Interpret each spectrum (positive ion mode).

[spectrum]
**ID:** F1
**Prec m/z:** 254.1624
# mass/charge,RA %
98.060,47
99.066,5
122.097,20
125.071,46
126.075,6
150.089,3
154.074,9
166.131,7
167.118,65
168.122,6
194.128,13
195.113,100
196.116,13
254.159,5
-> [M+H]+ of C11H19N5O2; a weak lead is Verpacamide A, NC(N)=NCCCC1NC(=O)C2CCCN2C1=O or something close to it. Eluted at 0.4 min.
Annotated peaks: 254.159: C11H20N5O2+ (precursor); 195.113: C10H15N2O2+ (loss of CH5N3); 194.128: C10H16N3O+ (loss of CH4N2O); 167.118: C9H15N2O+ (loss of C2H5N3O); 125.071: C6H9N2O+ (loss of C5H11N3O); 122.097: C8H12N+ (loss of C3H8N4O2); 98.060: C5H8NO+ (loss of C6H12N4O)
Chance of each structure for C11H19N5O2 [M+H]+: Verpacamide A, NC(N)=NCCCC1NC(=O)C2CCCN2C1=O: 0.67; not listed: 0.33

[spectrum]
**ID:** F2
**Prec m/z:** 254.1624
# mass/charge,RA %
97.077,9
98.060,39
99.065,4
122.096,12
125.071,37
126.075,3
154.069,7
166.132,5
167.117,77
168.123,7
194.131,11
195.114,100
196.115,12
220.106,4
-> [M+H]+ of C11H19N5O2; a weak lead is Verpacamide A, NC(N)=NCCCC1NC(=O)C2CCCN2C1=O or something close to it. Eluted at 0.4 min.
Annotated peaks: 195.114: C10H15N2O2+ (loss of CH5N3); 167.117: C9H15N2O+ (loss of C2H5N3O); 166.132: C9H16N3+ (loss of C2H4N2O2); 125.071: C6H9N2O+ (loss of C5H11N3O); 122.096: C8H12N+ (loss of C3H8N4O2); 98.060: C5H8NO+ (loss of C6H12N4O); 97.077: C5H9N2+ (loss of C6H11N3O2)
Chance of each structure for C11H19N5O2 [M+H]+: Verpacamide A, NC(N)=NCCCC1NC(=O)C2CCCN2C1=O: 0.67; not listed: 0.33

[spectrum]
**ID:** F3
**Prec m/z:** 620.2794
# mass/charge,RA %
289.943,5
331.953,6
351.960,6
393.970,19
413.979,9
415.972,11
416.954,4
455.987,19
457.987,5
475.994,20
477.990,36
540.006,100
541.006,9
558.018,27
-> Composition C25H42N5O13+; not identified further. This scan alone may not settle the call. Much of the strong signal is not assigned to this ion. Eluted at 0.8 min.

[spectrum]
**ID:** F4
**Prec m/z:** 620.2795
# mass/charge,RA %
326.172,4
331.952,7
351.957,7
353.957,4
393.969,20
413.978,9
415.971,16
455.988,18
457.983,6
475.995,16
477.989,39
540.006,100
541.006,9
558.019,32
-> Best ion formula, uncertain: C25H42N5O13+. This scan alone may not settle the call. Much of the strong signal is not assigned to this ion. Eluted at 0.8 min.

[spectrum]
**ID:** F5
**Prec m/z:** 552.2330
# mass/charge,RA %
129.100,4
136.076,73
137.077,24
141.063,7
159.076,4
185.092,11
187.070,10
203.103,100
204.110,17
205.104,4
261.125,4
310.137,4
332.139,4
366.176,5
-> [M+H]+ of C24H33N5O10; a weak lead is CC(NC(=O)C(N)CC(=O)O)C(=O)NC(Cc1ccc(O)cc1)C(=O)N1CCCC1C(=O)NC(CO)C(=O)O or something close to it. Eluted at 1.3 min.
Annotated peaks: 332.139: C8H22N5O9+; 204.110: C6H14N5O3+; 203.103: C8H15N2O4+; 187.070: C7H11N2O4+; 185.092: C8H13N2O3+; 136.076: C8H10NO+
Chance of each structure for C24H33N5O10 [M+H]+: CC(NC(=O)C(N)CC(=O)O)C(=O)NC(Cc1ccc(O)cc1)C(=O)N1CCCC1C(=O)NC(CO)C(=O)O: 0.53; not listed: 0.47

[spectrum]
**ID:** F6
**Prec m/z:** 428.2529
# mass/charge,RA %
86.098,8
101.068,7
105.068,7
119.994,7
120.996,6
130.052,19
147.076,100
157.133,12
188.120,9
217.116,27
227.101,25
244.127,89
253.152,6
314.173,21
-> C19H34N5O6+; most likely C19H33N5O6 as [M+H]+. No structure assigned. Class: Polypeptides. This scan alone may not settle the call. Eluted at 1.3 min.
Annotated peaks: 227.101: C10H15N2O4+; 157.133: C8H17N2O+; 147.076: C5H11N2O3+; 119.994: C2H2NO5+; 105.068: C8H9+; 86.098: C5H12N+
Chance of each structure for C19H33N5O6 [M+H]+: CCC(C)C(NC(=O)C(C)N)C(=O)N1CCCC1C(=O)NC(CCC(N)=O)C(=O)O (in silico): 0.11; CC(C)CC(NC(=O)C(C)N)C(=O)N1CCCC1C(=O)NC(CCC(N)=O)C(=O)O (in silico): 0.07; not listed: 0.82

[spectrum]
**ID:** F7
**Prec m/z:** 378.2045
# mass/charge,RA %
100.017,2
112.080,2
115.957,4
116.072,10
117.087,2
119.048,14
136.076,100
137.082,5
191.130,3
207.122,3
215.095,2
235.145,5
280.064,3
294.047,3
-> Likely Tyr-Val-Pro, CC(C)C(NC(=O)C(N)Cc1ccc(O)cc1)C(=O)N1CCCC1C(=O)O or a close isomer (C19H27N3O5, [M+H]+). Class: Carboxylic acids and derivatives. Eluted at 2.2 min.
Annotated peaks: 235.145: C13H19N2O2+ (loss of C6H9NO3); 136.076: C8H10NO+; 119.048: C8H7O+; 116.072: C5H10NO2+
Chance of each structure for C19H27N3O5 [M+H]+: Tyr-Val-Pro, CC(C)C(NC(=O)C(N)Cc1ccc(O)cc1)C(=O)N1CCCC1C(=O)O: 0.76; not listed: 0.24

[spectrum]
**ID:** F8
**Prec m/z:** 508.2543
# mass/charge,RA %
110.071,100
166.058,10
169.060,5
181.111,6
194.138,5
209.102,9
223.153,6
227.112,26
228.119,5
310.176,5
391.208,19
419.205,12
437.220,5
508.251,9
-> C22H34N7O7+; most likely C22H33N7O7 as [M+H]+. No structure assigned. Eluted at 2.3 min.
Annotated peaks: 508.251: C22H34N7O7+ (precursor); 419.205: C19H27N6O5+ (loss of C3H7NO2); 391.208: C18H27N6O4+ (loss of C4H7NO3); 169.060: C7H9N2O3+; 110.071: C5H8N3+

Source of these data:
Instrument: maXis
Treatment: Chenodeoxycholic acid
Setting: bioreactor
Time: 24 h
Study: Bile Acid Bioreactor Samples
Tags: Bile Acids
